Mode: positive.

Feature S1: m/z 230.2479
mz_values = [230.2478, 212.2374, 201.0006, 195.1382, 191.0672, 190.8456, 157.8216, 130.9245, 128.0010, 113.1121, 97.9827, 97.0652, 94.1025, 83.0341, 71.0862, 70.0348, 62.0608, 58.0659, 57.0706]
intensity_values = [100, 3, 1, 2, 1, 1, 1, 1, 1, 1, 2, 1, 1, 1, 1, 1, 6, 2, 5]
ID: C14H32NO+; most likely C14H31NO as [M+H]+. No structure assigned. Retention time: 4.3 min.

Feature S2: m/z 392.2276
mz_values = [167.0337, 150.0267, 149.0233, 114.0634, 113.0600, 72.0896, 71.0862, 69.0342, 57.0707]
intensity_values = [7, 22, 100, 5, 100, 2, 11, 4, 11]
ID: Likely C=C(C)C(=O)OCCOCCOCCOCCOCCOC(=O)C(=C)C (C18H30O8, [M+NH4]+). (p = 0.71). Retention time: 4.3 min.
Assigned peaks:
  57.0707 = C4H9+
  71.0862 = C5H11+
  113.0600 = C6H9O2+
  149.0233 = C8H5O3+
  167.0337 = C8H7O4+
Possible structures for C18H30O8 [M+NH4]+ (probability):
  C=C(C)C(=O)OCCOCCOCCOCCOCCOC(=O)C(=C)C (0.71)
  other (0.29)

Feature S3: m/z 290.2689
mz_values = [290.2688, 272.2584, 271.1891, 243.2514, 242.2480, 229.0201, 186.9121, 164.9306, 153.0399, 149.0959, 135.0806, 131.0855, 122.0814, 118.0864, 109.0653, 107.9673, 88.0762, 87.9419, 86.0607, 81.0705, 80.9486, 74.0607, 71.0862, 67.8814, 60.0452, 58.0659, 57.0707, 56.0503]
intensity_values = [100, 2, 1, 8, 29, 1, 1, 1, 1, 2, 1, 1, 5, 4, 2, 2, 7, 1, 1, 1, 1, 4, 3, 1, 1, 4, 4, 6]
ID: [M+H]+ of C16H35NO3; a weak lead is N,N-bis(2-hydroxyethyl)dodecan-1-amine oxide, CCCCCCCCCCCC[N+]([O-])(CCO)CCO or something close to it. Likely class: Organonitrogen compounds. (p = 0.59). Retention time: 4.3 min.
Assigned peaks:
  56.0503 = C3H6N+
  57.0707 = C4H9+
  58.0659 = C3H8N+
  71.0862 = C5H11+
  74.0607 = C3H8NO+
  81.0705 = C6H9+
  86.0607 = C4H8NO+
  88.0762 = C4H10NO+
  109.0653 = C7H9O+
  118.0864 = C5H12NO2+
  122.0814 = C4H12NO3+
  242.2480 = C15H32NO+ (loss of CH4O2)
  272.2584 = C16H34NO2+ (loss of H2O)
  290.2688 = C16H36NO3+ (precursor)
Possible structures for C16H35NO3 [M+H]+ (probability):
  N,N-bis(2-hydroxyethyl)dodecan-1-amine oxide, CCCCCCCCCCCC[N+]([O-])(CCO)CCO (0.59)
  other (0.41)

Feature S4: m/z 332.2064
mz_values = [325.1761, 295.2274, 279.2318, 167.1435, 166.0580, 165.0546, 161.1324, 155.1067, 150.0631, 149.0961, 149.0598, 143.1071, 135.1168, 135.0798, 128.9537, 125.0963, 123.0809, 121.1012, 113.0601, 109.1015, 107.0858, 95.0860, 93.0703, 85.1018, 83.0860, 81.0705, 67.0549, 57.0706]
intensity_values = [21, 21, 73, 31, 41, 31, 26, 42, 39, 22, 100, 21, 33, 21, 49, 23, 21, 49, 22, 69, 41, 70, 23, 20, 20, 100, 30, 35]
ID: By mass alone: 167.1435 C11H19O+, 155.1067 C9H15O2+, 143.1071 C8H15O2+, 135.1168 C10H15+, 125.0963 C8H13O+, 123.0809 C8H11O+, 121.1012 C9H13+, 113.0601 C6H9O2+, 109.1015 C8H13+, 107.0858 C8H11+, 95.0860 C7H11+, 93.0703 C7H9+, 85.1018 C6H13+, 83.0860 C6H11+, 81.0705 C6H9+. Retention time: 4.3 min.

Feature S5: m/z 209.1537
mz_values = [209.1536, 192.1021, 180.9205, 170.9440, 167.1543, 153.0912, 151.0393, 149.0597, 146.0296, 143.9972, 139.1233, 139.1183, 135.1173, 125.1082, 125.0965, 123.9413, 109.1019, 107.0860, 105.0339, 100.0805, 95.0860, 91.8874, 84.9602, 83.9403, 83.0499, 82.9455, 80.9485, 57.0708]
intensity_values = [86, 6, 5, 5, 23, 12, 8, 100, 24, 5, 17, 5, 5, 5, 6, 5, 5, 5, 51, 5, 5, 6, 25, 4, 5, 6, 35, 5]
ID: Best ion formula, uncertain: C13H21O2+. Possibly formed in the source. Some main peaks are unassigned, so the spectrum may be mixed. Retention time: 4.3 min.

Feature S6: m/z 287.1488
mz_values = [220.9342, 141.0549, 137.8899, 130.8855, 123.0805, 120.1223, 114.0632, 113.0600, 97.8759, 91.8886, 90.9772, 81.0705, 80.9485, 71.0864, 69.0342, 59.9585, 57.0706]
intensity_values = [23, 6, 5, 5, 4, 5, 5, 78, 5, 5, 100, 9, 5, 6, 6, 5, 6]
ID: Best ion formula, uncertain: C14H23O6+. Some main peaks are unassigned, so the spectrum may be mixed. Retention time: 4.3 min.

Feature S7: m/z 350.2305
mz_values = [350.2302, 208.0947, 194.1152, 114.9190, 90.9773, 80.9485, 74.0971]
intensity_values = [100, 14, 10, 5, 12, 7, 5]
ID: Ion formula C18H33NNaO4+; adduct and structure open. This scan alone may not settle the call. (p = 0.97). Retention time: 4.4 min.
Assigned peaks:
  74.0971 = C4H12N+
  194.1152 = C9H17NNaO2+
  208.0947 = C9H15NNaO3+
  350.2302 = C18H33NNaO4+ (precursor)

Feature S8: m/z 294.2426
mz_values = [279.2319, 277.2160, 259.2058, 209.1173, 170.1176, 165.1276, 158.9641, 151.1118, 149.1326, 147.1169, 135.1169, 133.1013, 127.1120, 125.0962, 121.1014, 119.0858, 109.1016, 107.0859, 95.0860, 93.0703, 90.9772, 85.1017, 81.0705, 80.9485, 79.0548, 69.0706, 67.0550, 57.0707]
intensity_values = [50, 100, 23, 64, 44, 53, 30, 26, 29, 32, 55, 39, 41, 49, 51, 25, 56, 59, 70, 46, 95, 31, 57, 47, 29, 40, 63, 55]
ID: A weak lead: FA 18:3;O amide, C18H31NO2, [M+H]+. (p = 0.82). Retention time: 4.4 min.
Assigned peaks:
  57.0707 = C4H9+
  67.0550 = C5H7+
  69.0706 = C5H9+
  79.0548 = C6H7+
  81.0705 = C6H9+
  85.1017 = C6H13+
  93.0703 = C7H9+
  95.0860 = C7H11+
  107.0859 = C8H11+
  109.1016 = C8H13+
  119.0858 = C9H11+
  121.1014 = C9H13+
  125.0962 = C8H13O+
  127.1120 = C8H15O+
  133.1013 = C10H13+
  135.1169 = C10H15+
  147.1169 = C11H15+
  149.1326 = C11H17+
  151.1118 = C10H15O+
  165.1276 = C11H17O+
  170.1176 = C9H16NO2+
  259.2058 = C18H27O+ (loss of H2O + NH3)
  277.2160 = C18H29O2+ (loss of NH3)

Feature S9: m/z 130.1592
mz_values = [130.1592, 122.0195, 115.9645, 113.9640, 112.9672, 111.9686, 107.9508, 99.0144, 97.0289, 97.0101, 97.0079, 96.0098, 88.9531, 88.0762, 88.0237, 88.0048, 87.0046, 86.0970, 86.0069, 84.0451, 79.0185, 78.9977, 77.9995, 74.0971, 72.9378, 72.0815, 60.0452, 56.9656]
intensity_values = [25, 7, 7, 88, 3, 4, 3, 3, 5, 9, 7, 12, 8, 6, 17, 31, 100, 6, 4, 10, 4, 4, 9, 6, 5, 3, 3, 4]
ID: Best ion formula, uncertain: C8H20N+. This scan alone may not settle the call. Some main peaks are unassigned, so the spectrum may be mixed. Retention time: 4.4 min.

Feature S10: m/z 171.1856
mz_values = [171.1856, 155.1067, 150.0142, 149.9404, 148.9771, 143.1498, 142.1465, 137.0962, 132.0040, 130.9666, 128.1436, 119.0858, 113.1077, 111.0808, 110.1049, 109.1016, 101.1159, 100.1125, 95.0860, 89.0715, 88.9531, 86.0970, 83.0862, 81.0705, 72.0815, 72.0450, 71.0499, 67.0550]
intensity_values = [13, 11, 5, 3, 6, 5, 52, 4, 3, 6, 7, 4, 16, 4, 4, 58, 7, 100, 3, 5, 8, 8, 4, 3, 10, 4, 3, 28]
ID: C10H23N2+; most likely C10H22N2 as [M+H]+. No structure assigned. (p = 0.85). Retention time: 4.4 min.
Assigned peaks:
  67.0550 = C5H7+
  72.0815 = C4H10N+ (loss of C6H13N)
  86.0970 = C5H12N+ (loss of C5H11N)
  100.1125 = C6H14N+ (loss of C4H9N)
  113.1077 = C6H13N2+ (loss of C4H10)
  128.1436 = C8H18N+ (loss of C2H5N)
  171.1856 = C10H23N2+ (precursor)

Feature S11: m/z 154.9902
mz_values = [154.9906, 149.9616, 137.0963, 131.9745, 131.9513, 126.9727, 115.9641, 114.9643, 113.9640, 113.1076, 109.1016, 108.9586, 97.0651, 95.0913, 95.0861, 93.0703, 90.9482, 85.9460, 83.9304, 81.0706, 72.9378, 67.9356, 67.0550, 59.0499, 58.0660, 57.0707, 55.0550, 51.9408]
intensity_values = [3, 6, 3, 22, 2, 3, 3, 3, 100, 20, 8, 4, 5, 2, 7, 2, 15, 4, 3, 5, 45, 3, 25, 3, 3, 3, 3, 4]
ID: Likely iron adduct ion: FeC4H7N2O+. (p = 0.94). Retention time: 4.4 min.

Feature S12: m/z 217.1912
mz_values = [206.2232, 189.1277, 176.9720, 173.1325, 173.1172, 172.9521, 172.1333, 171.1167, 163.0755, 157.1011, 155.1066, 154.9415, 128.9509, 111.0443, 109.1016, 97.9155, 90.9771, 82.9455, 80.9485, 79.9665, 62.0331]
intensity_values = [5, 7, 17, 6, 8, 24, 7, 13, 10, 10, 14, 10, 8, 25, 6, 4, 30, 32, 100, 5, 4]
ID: Best ion formula, uncertain: C11H25N2O2+. Another ion of the same compound would help confirm this. Some main peaks are unassigned, so the spectrum may be mixed. Retention time: 4.4 min.

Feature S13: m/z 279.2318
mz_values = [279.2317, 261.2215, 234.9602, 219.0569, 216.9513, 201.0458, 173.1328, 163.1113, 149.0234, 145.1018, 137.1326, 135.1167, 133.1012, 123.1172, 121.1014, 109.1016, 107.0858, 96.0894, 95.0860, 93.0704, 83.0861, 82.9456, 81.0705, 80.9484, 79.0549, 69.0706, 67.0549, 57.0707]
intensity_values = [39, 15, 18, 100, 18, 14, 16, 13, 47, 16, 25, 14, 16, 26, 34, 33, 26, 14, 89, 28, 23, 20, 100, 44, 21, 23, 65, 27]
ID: Ion formula C18H31O2+; adduct and structure open. (p = 1.00). Retention time: 4.4 min.
Assigned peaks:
  57.0707 = C4H9+
  67.0549 = C5H7+
  69.0706 = C5H9+
  79.0549 = C6H7+
  81.0705 = C6H9+
  83.0861 = C6H11+
  93.0704 = C7H9+
  95.0860 = C7H11+
  107.0858 = C8H11+
  109.1016 = C8H13+
  121.1014 = C9H13+
  123.1172 = C9H15+
  133.1012 = C10H13+
  135.1167 = C10H15+
  137.1326 = C10H17+
  145.1018 = C11H13+
  163.1113 = C11H15O+
  261.2215 = C18H29O+ (loss of H2O)
  279.2317 = C18H31O2+ (precursor)

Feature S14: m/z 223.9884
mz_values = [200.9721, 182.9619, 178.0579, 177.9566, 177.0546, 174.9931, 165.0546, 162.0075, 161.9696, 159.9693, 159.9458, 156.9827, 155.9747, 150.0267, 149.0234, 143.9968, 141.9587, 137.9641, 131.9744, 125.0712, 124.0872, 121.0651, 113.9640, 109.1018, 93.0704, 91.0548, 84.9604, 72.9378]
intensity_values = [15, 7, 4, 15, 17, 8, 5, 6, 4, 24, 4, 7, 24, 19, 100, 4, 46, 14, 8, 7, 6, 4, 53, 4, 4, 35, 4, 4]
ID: Reads as inorganic or metal-containing ion. (p = 0.80). Retention time: 4.4 min.

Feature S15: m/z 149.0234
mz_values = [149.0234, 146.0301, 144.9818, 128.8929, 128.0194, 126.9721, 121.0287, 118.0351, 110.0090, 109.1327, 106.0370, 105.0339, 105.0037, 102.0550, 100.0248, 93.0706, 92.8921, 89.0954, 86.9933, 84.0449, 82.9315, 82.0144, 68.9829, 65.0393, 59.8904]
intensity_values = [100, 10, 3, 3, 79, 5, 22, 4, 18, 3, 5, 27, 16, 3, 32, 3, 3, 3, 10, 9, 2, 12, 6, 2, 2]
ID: Ion formula C8H5O3+; adduct and structure open. Retention time: 4.4 min.

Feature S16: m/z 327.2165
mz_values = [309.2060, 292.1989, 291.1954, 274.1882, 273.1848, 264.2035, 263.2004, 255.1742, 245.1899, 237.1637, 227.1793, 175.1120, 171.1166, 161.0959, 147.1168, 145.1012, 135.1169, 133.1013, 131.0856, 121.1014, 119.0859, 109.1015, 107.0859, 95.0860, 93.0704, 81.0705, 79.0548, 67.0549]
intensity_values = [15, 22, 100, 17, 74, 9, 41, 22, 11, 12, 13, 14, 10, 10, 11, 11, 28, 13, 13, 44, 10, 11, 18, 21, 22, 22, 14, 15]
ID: C18H31O5+; most likely C18H30O5 as [M+H]+. No structure assigned. (p = 0.84). Retention time: 4.4 min.
Assigned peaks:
  67.0549 = C5H7+
  79.0548 = C6H7+
  81.0705 = C6H9+
  93.0704 = C7H9+
  95.0860 = C7H11+
  107.0859 = C8H11+
  109.1015 = C8H13+
  119.0859 = C9H11+
  121.1014 = C9H13+
  131.0856 = C10H11+
  133.1013 = C10H13+
  135.1169 = C10H15+
  145.1012 = C11H13+
  147.1168 = C11H15+
  161.0959 = C11H13O+
  171.1166 = C13H15+
  175.1120 = C12H15O+
  227.1793 = C17H23+
  237.1637 = C18H21+ (loss of H10O5)
  245.1899 = C17H25O+ (loss of CH6O4)
  255.1742 = C18H23O+ (loss of H8O4)
  263.2004 = C17H27O2+ (loss of CH2O2 + H2O)
  273.1848 = C18H25O2+ (loss of 3 H2O)
  291.1954 = C18H27O3+ (loss of 2 H2O)
  309.2060 = C18H29O4+ (loss of H2O)

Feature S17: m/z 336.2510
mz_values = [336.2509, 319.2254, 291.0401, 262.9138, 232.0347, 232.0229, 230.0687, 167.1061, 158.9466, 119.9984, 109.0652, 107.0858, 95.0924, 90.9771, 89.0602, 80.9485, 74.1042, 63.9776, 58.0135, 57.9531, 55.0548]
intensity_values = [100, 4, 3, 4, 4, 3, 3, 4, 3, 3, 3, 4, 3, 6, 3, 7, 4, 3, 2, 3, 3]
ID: Ion formula C18H35NNaO3+; adduct and structure open. This scan alone may not settle the call. Retention time: 4.4 min.

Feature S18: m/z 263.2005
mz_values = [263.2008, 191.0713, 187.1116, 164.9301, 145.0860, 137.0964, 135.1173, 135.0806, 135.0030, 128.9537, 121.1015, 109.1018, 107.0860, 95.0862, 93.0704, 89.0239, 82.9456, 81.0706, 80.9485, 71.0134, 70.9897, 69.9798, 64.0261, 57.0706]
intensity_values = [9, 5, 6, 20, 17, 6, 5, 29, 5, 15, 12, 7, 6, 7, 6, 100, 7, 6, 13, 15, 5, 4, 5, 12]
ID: Ion formula C17H27O2+; adduct and structure open. This scan alone may not settle the call. Some main peaks are unassigned, so the spectrum may be mixed. Retention time: 4.4 min.

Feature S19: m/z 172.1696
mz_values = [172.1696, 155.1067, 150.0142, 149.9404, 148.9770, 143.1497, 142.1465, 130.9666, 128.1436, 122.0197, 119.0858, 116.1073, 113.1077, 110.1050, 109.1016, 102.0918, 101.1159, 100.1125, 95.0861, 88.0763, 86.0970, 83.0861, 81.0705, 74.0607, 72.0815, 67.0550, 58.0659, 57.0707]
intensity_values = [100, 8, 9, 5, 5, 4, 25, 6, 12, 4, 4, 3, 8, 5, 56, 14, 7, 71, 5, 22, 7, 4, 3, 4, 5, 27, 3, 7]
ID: C10H22NO+; most likely C10H21NO as [M+H]+. No structure assigned. (p = 0.81). Retention time: 4.5 min.
Assigned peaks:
  57.0707 = C4H9+
  58.0659 = C3H8N+
  67.0550 = C5H7+
  72.0815 = C4H10N+
  74.0607 = C3H8NO+ (loss of C7H14)
  81.0705 = C6H9+ (loss of C4H13NO)
  83.0861 = C6H11+ (loss of C4H11NO)
  86.0970 = C5H12N+ (loss of C5H10O)
  88.0763 = C4H10NO+ (loss of C6H12)
  95.0861 = C7H11+ (loss of C3H11NO)
  100.1125 = C6H14N+ (loss of C4H8O)
  102.0918 = C5H12NO+ (loss of C5H10)
  109.1016 = C8H13+ (loss of C2H9NO)
  116.1073 = C6H14NO+ (loss of C4H8)
  128.1436 = C8H18N+ (loss of C2H4O)
  172.1696 = C10H22NO+ (precursor)

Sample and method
Sample origin: Homo sapiens
Acquired on: Q Exactive
Study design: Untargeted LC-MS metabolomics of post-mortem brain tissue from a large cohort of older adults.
Material: brain tissue
Dataset: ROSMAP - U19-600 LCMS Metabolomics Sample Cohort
Tags: brain
